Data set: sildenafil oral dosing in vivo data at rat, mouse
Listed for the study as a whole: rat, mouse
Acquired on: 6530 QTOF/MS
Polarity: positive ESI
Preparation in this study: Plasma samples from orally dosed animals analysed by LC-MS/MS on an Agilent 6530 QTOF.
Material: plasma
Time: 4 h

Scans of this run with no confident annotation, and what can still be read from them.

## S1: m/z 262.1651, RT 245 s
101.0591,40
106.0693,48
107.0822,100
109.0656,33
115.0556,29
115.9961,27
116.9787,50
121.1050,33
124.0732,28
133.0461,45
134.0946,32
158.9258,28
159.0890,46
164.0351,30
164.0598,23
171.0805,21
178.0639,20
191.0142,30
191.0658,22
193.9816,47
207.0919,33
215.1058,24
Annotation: Ion formula probably C12H24NO5+. Another ion of the same compound would help confirm this. Some main peaks are unassigned, so the spectrum may be mixed.

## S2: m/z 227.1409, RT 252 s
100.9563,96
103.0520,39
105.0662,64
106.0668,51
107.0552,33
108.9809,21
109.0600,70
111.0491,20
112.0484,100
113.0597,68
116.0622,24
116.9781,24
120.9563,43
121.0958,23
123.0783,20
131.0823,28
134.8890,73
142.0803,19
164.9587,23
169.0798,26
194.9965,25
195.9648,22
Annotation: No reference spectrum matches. No confident formula. Fragments with one fitting formula: 113.0597 C6H9O2+, 105.0662 C3H9N2O2+.

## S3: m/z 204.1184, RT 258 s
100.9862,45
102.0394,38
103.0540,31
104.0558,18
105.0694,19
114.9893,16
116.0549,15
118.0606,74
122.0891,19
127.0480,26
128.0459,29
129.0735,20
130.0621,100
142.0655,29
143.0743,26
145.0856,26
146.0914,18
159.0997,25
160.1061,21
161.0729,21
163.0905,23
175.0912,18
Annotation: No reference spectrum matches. No confident formula.

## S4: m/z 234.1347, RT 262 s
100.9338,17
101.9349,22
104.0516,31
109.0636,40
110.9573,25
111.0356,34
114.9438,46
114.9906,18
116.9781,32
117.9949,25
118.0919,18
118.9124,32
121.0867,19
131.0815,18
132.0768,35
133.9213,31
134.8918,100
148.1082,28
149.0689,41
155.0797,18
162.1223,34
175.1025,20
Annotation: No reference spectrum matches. No confident formula.

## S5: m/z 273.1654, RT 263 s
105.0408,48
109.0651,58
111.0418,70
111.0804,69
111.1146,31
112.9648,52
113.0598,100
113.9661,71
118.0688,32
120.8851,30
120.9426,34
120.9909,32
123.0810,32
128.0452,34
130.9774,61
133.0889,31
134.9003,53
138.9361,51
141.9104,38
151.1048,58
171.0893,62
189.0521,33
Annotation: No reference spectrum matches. No confident formula. Fragments with one fitting formula: 109.0651 C7H9O+.

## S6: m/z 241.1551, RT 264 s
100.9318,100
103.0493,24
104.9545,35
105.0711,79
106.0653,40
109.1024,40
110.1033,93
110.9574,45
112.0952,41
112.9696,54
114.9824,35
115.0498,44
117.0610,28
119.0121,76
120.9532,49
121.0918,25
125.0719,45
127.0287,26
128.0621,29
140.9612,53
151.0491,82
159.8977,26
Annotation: Ion formula probably C12H21N2O3+. Another ion of the same compound would help confirm this. Some main peaks are unassigned, so the spectrum may be mixed.

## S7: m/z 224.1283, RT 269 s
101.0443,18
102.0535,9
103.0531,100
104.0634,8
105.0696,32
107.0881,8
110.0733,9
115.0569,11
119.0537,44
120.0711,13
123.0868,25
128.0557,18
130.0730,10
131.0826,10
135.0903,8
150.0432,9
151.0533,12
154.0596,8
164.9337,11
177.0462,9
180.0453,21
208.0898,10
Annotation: Ion formula probably C12H18NO3+. Some main peaks are unassigned, so the spectrum may be mixed.

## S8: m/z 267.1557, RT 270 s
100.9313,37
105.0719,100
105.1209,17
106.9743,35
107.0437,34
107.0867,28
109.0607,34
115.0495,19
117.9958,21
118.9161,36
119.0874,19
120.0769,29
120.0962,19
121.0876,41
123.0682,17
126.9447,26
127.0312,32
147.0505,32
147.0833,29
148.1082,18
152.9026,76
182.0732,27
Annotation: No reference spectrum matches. No confident formula. Fragments with one fitting formula: 148.1082 C5H14N3O2+.

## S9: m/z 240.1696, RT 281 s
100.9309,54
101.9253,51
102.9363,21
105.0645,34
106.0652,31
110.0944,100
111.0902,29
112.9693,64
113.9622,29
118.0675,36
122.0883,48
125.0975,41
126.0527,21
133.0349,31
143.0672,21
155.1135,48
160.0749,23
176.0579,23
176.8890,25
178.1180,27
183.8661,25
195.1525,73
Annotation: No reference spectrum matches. No confident formula. Fragments with one fitting formula: 106.0652 C7H8N+.

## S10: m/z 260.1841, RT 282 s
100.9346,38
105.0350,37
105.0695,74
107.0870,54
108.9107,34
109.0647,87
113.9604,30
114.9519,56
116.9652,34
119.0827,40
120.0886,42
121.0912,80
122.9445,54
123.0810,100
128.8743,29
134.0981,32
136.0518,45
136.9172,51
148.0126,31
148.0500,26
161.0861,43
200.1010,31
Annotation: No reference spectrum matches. No confident formula.

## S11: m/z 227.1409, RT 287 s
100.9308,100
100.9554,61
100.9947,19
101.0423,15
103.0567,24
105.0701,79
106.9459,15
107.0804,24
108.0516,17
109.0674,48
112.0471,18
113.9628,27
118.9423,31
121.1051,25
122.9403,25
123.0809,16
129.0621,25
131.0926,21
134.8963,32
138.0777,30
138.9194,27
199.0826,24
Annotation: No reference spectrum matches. No confident formula. Fragments with one fitting formula: 105.0701 C8H9+.

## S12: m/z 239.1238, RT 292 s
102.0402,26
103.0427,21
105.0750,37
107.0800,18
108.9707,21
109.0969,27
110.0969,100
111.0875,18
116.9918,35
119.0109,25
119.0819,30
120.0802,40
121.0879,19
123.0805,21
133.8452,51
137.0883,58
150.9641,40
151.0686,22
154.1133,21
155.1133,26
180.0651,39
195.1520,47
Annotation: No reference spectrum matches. No confident formula. Fragments with one fitting formula: 119.0819 C4H11N2O2+.

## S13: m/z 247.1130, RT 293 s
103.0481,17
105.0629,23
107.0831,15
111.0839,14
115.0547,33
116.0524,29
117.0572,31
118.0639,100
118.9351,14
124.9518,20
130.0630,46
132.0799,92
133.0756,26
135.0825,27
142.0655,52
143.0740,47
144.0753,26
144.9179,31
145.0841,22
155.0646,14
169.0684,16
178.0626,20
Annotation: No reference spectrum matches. No confident formula. Fragments with one fitting formula: 115.0547 C9H7+.

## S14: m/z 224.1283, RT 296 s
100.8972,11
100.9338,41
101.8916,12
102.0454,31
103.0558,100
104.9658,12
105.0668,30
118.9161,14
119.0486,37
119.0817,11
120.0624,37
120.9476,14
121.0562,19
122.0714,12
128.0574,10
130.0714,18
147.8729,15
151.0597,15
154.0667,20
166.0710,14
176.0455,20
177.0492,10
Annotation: Ion formula probably C12H18NO3+. Some main peaks are unassigned, so the spectrum may be mixed.

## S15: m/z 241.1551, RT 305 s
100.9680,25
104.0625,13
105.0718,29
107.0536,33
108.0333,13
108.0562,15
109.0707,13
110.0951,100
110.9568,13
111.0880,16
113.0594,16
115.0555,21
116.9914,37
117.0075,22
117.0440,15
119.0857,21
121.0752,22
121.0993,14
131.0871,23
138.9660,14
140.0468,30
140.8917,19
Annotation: Ion formula probably C12H21N2O3+. A better scan would help confirm this. Some main peaks are unassigned, so the spectrum may be mixed.

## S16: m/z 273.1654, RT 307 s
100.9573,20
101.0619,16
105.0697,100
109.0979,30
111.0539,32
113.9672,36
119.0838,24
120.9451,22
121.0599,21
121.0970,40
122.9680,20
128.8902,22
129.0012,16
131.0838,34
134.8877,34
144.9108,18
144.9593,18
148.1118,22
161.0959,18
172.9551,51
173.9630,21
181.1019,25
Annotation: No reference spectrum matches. No confident formula. Fragments with one fitting formula: 121.0970 C4H13N2O2+, 105.0697 C8H9+.

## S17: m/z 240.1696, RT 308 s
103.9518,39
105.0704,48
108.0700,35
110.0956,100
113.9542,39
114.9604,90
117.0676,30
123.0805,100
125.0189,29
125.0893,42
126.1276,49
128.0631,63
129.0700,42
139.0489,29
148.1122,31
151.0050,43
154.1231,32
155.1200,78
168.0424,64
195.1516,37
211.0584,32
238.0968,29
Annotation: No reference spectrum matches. No confident formula. Fragments with one fitting formula: 154.1231 C9H16NO+, 148.1122 C10H14N+, 126.1276 C8H16N+, 105.0704 C8H9+.

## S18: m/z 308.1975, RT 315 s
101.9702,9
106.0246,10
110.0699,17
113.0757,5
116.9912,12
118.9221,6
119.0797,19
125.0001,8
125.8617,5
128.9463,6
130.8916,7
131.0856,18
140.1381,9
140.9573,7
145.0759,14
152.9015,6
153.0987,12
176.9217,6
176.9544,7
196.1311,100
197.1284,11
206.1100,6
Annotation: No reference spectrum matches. No confident formula. Fragments with one fitting formula: 145.0759 C9H9N2+, 131.0856 C10H11+.

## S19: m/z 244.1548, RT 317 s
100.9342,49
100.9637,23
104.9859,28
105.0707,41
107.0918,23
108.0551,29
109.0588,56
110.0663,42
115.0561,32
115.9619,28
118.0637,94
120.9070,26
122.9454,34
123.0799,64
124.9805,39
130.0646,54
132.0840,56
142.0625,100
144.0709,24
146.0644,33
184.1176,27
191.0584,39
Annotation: Ion formula probably C12H22NO4+. A better scan would help confirm this. Some main peaks are unassigned, so the spectrum may be mixed.

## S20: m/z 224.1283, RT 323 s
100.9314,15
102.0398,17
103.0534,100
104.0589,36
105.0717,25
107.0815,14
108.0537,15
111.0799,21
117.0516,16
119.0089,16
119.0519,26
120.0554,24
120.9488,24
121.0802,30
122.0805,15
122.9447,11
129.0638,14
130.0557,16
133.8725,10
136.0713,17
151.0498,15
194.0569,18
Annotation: Ion formula probably C12H18NO3+. Some main peaks are unassigned, so the spectrum may be mixed.

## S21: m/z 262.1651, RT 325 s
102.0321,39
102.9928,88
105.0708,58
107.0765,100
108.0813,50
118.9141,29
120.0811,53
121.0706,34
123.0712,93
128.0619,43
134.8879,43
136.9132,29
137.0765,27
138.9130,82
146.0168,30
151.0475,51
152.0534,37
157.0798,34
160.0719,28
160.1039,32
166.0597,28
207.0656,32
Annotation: Ion formula probably C12H24NO5+. Another ion of the same compound would help confirm this. Some main peaks are unassigned, so the spectrum may be mixed.

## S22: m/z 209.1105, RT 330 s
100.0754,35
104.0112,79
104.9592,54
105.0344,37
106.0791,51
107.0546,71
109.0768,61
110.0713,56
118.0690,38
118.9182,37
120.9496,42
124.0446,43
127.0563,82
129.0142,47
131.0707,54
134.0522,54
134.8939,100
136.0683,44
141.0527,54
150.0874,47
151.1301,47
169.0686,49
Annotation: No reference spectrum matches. No confident formula. Fragments with one fitting formula: 110.0713 C5H8N3+. Often a marker: 110.0713 (histidine immonium); isomers are possible.
